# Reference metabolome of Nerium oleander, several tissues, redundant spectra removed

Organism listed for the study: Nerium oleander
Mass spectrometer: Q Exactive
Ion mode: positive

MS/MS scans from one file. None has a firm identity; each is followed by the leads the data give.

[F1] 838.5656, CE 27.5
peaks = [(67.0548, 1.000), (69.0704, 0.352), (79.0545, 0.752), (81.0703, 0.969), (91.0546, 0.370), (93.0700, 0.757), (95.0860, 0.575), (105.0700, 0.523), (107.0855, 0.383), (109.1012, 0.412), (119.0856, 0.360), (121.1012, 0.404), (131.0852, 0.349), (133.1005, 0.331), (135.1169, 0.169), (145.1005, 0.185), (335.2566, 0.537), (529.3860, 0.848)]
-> Fragments with one fitting formula: 145.1005 C11H13+, 135.1169 C10H15+, 133.1005 C10H13+, 131.0852 C10H11+, 121.1012 C9H13+, 119.0856 C9H11+, 109.1012 C8H13+, 107.0855 C8H11+, 105.0700 C8H9+, 95.0860 C7H11+, 93.0700 C7H9+, 91.0546 C7H7+, 81.0703 C6H9+, 79.0545 C6H7+, 69.0704 C5H9+. Formula: undetermined. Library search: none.

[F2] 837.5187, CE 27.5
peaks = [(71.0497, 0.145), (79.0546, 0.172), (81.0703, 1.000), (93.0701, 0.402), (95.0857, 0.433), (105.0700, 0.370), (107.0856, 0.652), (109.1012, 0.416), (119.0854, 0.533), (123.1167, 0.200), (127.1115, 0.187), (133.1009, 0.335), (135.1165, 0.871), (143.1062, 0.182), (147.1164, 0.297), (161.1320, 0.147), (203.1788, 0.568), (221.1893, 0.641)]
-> Fragments with one fitting formula: 161.1320 C12H17+, 147.1164 C11H15+, 143.1062 C8H15O2+, 135.1165 C10H15+, 133.1009 C10H13+, 127.1115 C8H15O+, 123.1167 C9H15+, 119.0854 C9H11+, 109.1012 C8H13+, 107.0856 C8H11+, 105.0700 C8H9+, 95.0857 C7H11+, 93.0701 C7H9+, 81.0703 C6H9+, 79.0546 C6H7+, 71.0497 C4H7O+. Formula: undetermined. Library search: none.

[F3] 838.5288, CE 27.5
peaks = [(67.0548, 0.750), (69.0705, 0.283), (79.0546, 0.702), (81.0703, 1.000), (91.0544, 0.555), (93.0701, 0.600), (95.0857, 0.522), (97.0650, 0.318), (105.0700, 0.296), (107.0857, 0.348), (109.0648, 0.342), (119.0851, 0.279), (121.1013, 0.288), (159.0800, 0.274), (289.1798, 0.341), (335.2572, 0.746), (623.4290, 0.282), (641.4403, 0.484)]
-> Fragments with one fitting formula: 121.1013 C9H13+, 119.0851 C9H11+, 109.0648 C7H9O+, 107.0857 C8H11+, 105.0700 C8H9+, 97.0650 C6H9O+, 95.0857 C7H11+, 93.0701 C7H9+, 91.0544 C7H7+, 81.0703 C6H9+, 79.0546 C6H7+. Formula: undetermined. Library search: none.

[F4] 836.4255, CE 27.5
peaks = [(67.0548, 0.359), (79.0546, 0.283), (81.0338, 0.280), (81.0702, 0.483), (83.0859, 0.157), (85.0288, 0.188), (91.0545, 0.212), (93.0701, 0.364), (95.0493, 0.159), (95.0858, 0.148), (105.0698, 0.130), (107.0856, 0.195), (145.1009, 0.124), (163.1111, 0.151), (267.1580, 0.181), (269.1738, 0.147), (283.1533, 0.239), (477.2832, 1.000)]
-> Ion C39H66NO18+, likely [M+NH4]+ of C39H62O18; structure open.
Annotated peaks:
477.2832 C27H41O7+
283.1533 C15H23O5+
269.1738 C15H25O4+
267.1580 C15H23O4+
163.1111 C11H15O+
145.1009 C11H13+
107.0856 C8H11+
105.0698 C8H9+
95.0858 C7H11+
95.0493 C6H7O+
93.0701 C7H9+
91.0545 C7H7+
85.0288 C4H5O2+
83.0859 C6H11+
81.0702 C6H9+
81.0338 C5H5O+
79.0546 C6H7+
67.0548 C5H7+

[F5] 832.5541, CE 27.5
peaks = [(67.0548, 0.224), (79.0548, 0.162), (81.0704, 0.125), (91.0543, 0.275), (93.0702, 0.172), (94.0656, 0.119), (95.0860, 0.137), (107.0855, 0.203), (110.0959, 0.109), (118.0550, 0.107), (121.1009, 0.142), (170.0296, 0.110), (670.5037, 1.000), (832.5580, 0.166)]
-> Losses from the precursor: C6H10O5 to 670.5037. Fragments with one fitting formula: 121.1009 C9H13+, 110.0959 C7H12N+, 107.0855 C8H11+, 95.0860 C7H11+, 94.0656 C6H8N+, 93.0702 C7H9+, 91.0543 C7H7+, 81.0704 C6H9+. Formula: undetermined. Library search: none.

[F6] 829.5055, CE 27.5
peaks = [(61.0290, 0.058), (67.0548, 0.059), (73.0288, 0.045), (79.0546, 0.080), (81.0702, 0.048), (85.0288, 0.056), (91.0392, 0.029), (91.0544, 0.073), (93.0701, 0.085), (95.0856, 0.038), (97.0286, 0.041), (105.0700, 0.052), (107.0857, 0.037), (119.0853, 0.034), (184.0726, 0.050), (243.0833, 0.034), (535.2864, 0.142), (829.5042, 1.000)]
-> Fragments with one fitting formula: 119.0853 C9H11+, 107.0857 C8H11+, 105.0700 C8H9+, 97.0286 C5H5O2+, 95.0856 C7H11+, 93.0701 C7H9+, 91.0544 C7H7+, 91.0392 C3H7O3+, 85.0288 C4H5O2+, 81.0702 C6H9+, 79.0546 C6H7+, 73.0288 C3H5O2+. Formula: undetermined. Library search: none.

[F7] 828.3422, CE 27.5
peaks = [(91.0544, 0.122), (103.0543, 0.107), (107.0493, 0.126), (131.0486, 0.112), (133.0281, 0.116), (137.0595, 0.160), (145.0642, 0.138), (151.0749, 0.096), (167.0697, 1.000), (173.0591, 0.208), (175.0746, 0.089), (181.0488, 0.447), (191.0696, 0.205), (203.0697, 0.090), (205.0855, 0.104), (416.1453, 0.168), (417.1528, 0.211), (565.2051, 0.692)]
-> Tentatively COc1cc(C(O)C(CO)Oc2c(OC)cc(C3OCC4C(c5cc(OC)c(OC(CO)C(O)c6ccc(O)c(OC)c6)c(OC)c5)OCC34)cc2OC)ccc1O or a related isomer (C42H50O16, [M+NH4]+).
Annotated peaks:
565.2051 C31H33O10+
417.1528 C22H25O8+
416.1453 C22H24O8+•
205.0855 C12H13O3+
203.0697 C12H11O3+
191.0696 C11H11O3+
181.0488 C9H9O4+
175.0746 C11H11O2+
173.0591 C11H9O2+
167.0697 C9H11O3+
151.0749 C9H11O2+
145.0642 C10H9O+
137.0595 C8H9O2+
133.0281 C8H5O2+
131.0486 C9H7O+
107.0493 C7H7O+
103.0543 C8H7+
91.0544 C7H7+
Candidates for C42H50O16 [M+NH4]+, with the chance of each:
COc1cc(C(O)C(CO)Oc2ccc(C(O)C(CO)Oc3c(OC)cc(C4OCC5C(c6cc(OC)c(O)c(OC)c6)OCC45)cc3OC)cc2OC)ccc1O (20%)
COc1cc(C(O)C(CO)Oc2c(OC)cc(C3OCC4C(c5cc(OC)c(OC(CO)C(O)c6ccc(O)c(OC)c6)c(OC)c5)OCC34)cc2OC)ccc1O (7%)
Phyllostadimer A, COc1cc(C(O)C2COC(c3cc(OC)c(O)c(OC)c3)C(C3COC(C(O)c4ccc(O)c(OC)c4)COC3c3cc(OC)c(O)c(OC)c3)CO2)ccc1O (3%)
something else (70%)

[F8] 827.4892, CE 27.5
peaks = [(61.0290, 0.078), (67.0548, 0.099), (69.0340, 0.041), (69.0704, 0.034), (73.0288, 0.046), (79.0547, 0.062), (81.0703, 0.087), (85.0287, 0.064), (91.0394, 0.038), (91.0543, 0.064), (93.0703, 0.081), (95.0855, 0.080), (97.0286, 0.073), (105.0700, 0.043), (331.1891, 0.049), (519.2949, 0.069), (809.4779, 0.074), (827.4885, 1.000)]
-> Losses from the precursor: H2O to 809.4779. Fragments with one fitting formula: 105.0700 C8H9+, 97.0286 C5H5O2+, 95.0855 C7H11+, 93.0703 C7H9+, 91.0543 C7H7+, 91.0394 C3H7O3+, 85.0287 C4H5O2+, 81.0703 C6H9+, 73.0288 C3H5O2+. Formula: undetermined. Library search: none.

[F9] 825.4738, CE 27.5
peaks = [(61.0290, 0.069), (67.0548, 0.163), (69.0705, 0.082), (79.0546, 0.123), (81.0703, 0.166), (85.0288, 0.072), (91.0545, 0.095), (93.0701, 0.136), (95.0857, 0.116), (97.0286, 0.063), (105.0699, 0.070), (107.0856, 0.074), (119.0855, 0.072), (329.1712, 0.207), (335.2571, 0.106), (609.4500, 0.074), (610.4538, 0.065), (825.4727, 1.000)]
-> Fragments with one fitting formula: 119.0855 C9H11+, 107.0856 C8H11+, 105.0699 C8H9+, 97.0286 C5H5O2+, 95.0857 C7H11+, 93.0701 C7H9+, 91.0545 C7H7+, 85.0288 C4H5O2+, 81.0703 C6H9+, 79.0546 C6H7+. Formula: undetermined. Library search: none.

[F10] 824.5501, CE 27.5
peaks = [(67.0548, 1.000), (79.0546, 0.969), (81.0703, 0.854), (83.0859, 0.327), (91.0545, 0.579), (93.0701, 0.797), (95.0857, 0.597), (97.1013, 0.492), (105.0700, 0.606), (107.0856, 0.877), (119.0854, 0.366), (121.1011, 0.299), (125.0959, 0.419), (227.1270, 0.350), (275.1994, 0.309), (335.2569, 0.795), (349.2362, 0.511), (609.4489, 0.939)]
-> Fragments with one fitting formula: 125.0959 C8H13O+, 121.1011 C9H13+, 119.0854 C9H11+, 107.0856 C8H11+, 105.0700 C8H9+, 97.1013 C7H13+, 95.0857 C7H11+, 93.0701 C7H9+, 91.0545 C7H7+, 83.0859 C6H11+, 81.0703 C6H9+, 79.0546 C6H7+. Formula: undetermined. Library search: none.

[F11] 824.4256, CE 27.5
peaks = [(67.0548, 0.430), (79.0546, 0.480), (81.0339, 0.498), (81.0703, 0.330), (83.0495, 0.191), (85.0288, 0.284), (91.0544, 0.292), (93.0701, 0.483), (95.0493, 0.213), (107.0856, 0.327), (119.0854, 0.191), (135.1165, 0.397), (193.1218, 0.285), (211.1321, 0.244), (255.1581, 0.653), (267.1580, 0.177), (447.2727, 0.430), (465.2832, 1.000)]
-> Ion C38H66NO18+, likely [M+NH4]+ of C38H62O18; structure open.
Annotated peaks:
465.2832 C26H41O7+
447.2727 C26H39O6+
267.1580 C15H23O4+
255.1581 C14H23O4+
211.1321 C12H19O3+
193.1218 C12H17O2+
135.1165 C10H15+
119.0854 C9H11+
107.0856 C8H11+
95.0493 C6H7O+
93.0701 C7H9+
91.0544 C7H7+
85.0288 C4H5O2+
83.0495 C5H7O+
81.0703 C6H9+
81.0339 C5H5O+
79.0546 C6H7+
67.0548 C5H7+

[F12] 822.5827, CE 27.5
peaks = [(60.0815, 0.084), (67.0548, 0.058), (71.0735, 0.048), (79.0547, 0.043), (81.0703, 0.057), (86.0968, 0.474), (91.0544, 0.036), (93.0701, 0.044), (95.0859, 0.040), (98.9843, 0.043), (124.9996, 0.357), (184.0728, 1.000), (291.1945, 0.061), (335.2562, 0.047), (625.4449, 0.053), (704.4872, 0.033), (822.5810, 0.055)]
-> Fragments with one fitting formula: 86.0968 C5H12N+, 81.0703 C6H9+. Formula: undetermined. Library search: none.

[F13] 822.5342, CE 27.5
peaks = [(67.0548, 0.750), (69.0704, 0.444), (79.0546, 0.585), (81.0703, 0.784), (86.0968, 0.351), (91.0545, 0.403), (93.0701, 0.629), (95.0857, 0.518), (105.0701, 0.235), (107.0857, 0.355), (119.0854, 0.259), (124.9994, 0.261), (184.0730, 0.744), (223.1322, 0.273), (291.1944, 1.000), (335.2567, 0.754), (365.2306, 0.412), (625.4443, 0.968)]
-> Fragments with one fitting formula: 119.0854 C9H11+, 107.0857 C8H11+, 105.0701 C8H9+, 95.0857 C7H11+, 93.0701 C7H9+, 91.0545 C7H7+, 86.0968 C5H12N+, 81.0703 C6H9+, 79.0546 C6H7+. Formula: undetermined. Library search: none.

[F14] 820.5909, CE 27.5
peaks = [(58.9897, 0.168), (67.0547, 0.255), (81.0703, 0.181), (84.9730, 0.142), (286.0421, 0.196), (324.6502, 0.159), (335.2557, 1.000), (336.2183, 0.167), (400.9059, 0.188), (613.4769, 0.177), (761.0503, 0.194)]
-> Fragments with one fitting formula: 81.0703 C6H9+, 67.0547 C5H7+. Formula: undetermined. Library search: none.

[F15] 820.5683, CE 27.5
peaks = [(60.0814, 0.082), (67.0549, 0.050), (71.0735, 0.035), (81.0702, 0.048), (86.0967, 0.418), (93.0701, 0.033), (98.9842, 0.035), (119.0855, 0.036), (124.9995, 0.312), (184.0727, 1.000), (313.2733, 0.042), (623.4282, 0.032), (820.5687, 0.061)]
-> Best ion formula, uncertain: C43H83NO11P+.
Annotated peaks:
820.5687 precursor
313.2733 C19H37O3+
184.0727 C5H15NO4P+
124.9995 C2H6O4P+
86.0967 C5H12N+
81.0702 C6H9+
67.0549 C5H7+
60.0814 C3H10N+
